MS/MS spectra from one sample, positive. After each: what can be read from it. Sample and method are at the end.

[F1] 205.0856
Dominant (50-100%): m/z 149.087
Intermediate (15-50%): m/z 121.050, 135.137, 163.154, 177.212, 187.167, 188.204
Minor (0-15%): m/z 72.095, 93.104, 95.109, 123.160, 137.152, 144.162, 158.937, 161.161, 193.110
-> Composition C12H13O3+; not identified further. A better scan would help confirm this. Much of the strong signal is not assigned to this ion. Eluted at 40.8 min.

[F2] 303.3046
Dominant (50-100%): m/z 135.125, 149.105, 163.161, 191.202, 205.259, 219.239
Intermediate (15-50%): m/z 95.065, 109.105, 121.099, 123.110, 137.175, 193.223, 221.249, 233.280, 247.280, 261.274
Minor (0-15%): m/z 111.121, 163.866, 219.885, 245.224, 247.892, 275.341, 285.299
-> Composition C22H39+; not identified further. A better scan would help confirm this. Much of the strong signal is not assigned to this ion. Eluted at 41.0 min.

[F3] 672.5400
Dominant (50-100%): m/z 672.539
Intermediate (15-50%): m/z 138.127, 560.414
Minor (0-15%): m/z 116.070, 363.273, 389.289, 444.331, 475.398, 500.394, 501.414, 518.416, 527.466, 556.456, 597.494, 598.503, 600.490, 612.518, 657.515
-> Formula candidates: C38H74NO8+ (100% of fragment height). If right, neutral C38H73NO8, [M+H]+. Assuming C38H74NO8+: main product ions: 612.518 C36H70NO6+, 598.503 C35H68NO6+, 560.414 C30H58NO8+, 556.456 C32H62NO6+, 527.466 C32H63O5+, 501.414 C29H57O6+, 500.394 C28H54NO6+, 475.398 C27H55O6+, 389.289 C21H41O6+, 363.273 C19H39O6+, 138.127 C9H16N+, 116.070 C5H10NO2+. Precursor loses C2H4O2 to 612.518. Eluted at 41.0 min.

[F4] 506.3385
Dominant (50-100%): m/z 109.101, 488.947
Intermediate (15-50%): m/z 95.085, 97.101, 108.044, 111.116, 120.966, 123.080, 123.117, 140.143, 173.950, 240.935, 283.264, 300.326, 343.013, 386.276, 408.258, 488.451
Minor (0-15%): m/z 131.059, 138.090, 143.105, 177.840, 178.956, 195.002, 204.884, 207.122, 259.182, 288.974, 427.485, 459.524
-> By mass alone: 140.143 C9H18N+, 123.117 C9H15+, 111.116 C8H15+, 109.101 C8H13+, 97.101 C7H13+, 95.085 C7H11+. Eluted at 41.0 min.

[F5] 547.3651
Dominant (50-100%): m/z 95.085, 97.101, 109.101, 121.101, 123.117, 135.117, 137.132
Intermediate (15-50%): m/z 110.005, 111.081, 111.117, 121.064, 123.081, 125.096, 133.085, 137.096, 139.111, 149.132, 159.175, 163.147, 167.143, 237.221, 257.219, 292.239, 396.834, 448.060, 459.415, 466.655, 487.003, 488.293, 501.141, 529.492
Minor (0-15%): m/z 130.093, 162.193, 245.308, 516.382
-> Formula candidates: C32H51O7+ (89% of fragment height). Precursor loses C3H9N to 488.293. By mass alone: 159.175 C10H23O+, 149.132 C11H17+, 137.132 C10H17+, 135.117 C10H15+, 123.117 C9H15+, 121.101 C9H13+, 111.117 C8H15+, 109.101 C8H13+, 97.101 C7H13+, 95.085 C7H11+. Eluted at 41.1 min.

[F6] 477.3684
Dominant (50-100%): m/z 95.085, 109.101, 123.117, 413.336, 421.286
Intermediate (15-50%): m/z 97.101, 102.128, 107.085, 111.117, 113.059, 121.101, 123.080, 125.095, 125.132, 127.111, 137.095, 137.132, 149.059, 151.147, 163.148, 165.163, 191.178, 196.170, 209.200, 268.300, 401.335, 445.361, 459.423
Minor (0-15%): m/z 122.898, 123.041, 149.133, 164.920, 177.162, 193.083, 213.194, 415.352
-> By mass alone: 163.148 C12H19+, 149.133 C11H17+, 137.132 C10H17+, 125.132 C9H17+, 123.117 C9H15+, 121.101 C9H13+, 111.117 C8H15+, 109.101 C8H13+, 107.085 C8H11+, 102.128 C6H16N+, 97.101 C7H13+, 95.085 C7H11+. Eluted at 41.1 min.

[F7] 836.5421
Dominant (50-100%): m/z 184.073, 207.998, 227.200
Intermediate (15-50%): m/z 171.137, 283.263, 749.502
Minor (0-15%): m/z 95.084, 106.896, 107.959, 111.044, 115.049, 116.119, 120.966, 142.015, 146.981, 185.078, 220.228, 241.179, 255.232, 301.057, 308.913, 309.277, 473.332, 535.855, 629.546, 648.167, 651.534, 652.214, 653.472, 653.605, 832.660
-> Tentatively the lipid PS 40:6 (C46H78NO10P, [M+H]+). Confidence 0.69. Eluted at 41.2 min.
Peak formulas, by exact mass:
309.277: C20H37O2+
283.263: C18H35O2+
255.232: C16H31O2+
241.179: C14H25O3+
227.200: C14H27O2+
184.073: C5H15NO4P+
171.137: C10H19O2+

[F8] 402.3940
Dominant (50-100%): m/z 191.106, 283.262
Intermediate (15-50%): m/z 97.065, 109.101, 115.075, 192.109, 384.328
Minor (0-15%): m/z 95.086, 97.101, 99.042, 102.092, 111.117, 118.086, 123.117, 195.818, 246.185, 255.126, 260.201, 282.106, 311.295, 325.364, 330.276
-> Formula candidates: C24H52NO3+ (52% of fragment height). By mass alone: 123.117 C9H15+, 118.086 C5H12NO2+, 111.117 C8H15+, 109.101 C8H13+, 102.092 C5H12NO+, 97.101 C7H13+, 95.086 C7H11+. Eluted at 41.3 min.

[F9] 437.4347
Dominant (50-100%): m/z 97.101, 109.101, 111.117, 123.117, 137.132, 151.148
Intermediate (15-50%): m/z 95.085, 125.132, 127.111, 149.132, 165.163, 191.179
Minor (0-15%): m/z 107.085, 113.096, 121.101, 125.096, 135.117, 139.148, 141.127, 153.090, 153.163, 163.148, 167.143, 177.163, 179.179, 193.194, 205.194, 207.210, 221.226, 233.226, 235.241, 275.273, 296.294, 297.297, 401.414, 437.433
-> C29H57O2+; most likely C29H56O2 as [M+H]+. No structure assigned. Confidence 0.86. Eluted at 41.5 min.
Peak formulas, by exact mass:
437.433: C29H57O2+ precursor
233.226: C17H29+
207.210: C15H27+
193.194: C14H25+
191.179: C14H23+
179.179: C13H23+
177.163: C13H21+
165.163: C12H21+
163.148: C12H19+
153.163: C11H21+
151.148: C11H19+
149.132: C11H17+
139.148: C10H19+
137.132: C10H17+
135.117: C10H15+
127.111: C8H15O+
125.132: C9H17+
123.117: C9H15+
121.101: C9H13+
111.117: C8H15+
109.101: C8H13+
97.101: C7H13+
95.085: C7H11+

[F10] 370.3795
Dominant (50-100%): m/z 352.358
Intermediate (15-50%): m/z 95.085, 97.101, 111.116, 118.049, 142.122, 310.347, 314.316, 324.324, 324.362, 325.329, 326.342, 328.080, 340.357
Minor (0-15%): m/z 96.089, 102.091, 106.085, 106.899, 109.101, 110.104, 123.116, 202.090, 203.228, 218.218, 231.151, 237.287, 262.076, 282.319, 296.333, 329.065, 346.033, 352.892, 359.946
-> Precursor loses C4H8 to 314.316. By mass alone: 123.116 C9H15+, 118.049 C4H8NO3+, 111.116 C8H15+, 109.101 C8H13+, 106.085 C4H12NO2+, 97.101 C7H13+, 95.085 C7H11+. Eluted at 41.5 min.

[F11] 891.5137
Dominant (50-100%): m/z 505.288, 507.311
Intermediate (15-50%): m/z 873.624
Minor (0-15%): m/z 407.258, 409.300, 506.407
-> C50H77NaO10P+; most likely C50H77O10P as [M+Na]+. No structure assigned. A better scan would help confirm this. Confidence 0.74. Eluted at 41.6 min.

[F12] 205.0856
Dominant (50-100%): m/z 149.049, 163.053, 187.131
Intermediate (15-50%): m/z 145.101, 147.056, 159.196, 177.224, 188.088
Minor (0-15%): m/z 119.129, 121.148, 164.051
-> Composition C12H13O3+; not identified further. A better scan would help confirm this. Much of the strong signal is not assigned to this ion. Eluted at 41.8 min.

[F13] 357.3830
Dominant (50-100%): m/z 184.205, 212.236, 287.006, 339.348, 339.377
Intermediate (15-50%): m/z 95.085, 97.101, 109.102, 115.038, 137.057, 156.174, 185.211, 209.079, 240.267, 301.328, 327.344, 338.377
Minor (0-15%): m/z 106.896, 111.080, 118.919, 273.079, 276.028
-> By mass alone: 156.174 C10H22N+, 115.038 C5H7O3+, 109.102 C8H13+, 97.101 C7H13+, 95.085 C7H11+. Eluted at 41.9 min.

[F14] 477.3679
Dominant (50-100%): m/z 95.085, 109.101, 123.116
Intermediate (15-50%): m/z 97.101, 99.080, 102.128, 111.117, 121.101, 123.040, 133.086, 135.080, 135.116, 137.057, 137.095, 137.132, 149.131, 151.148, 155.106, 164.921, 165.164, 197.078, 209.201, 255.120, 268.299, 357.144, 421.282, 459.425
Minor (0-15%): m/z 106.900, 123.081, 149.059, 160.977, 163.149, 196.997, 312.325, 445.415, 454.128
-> Formula candidates: C28H49N2O4+ (76% of fragment height). By mass alone: 165.164 C12H21+, 163.149 C12H19+, 151.148 C11H19+, 135.116 C10H15+, 123.116 C9H15+, 121.101 C9H13+, 111.117 C8H15+, 109.101 C8H13+, 102.128 C6H16N+, 97.101 C7H13+, 95.085 C7H11+. Eluted at 42.2 min.

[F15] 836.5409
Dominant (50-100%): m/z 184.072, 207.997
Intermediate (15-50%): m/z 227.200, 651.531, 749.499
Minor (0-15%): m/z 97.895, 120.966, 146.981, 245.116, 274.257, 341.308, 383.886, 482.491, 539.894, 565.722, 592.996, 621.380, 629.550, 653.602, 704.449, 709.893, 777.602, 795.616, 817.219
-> Tentatively the lipid PS 40:6 (C46H78NO10P, [M+H]+). Confidence 0.67. Eluted at 42.4 min.
Peak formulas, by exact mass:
629.550: C41H73O4+
227.200: C14H27O2+
184.072: C5H15NO4P+

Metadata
Organism: Homo sapiens
Mass spectrometer: LTQ Orbitrap Velos
Treatment: mock infection (control)
Material: primary lung fibroblasts
Time: 12 h
Method: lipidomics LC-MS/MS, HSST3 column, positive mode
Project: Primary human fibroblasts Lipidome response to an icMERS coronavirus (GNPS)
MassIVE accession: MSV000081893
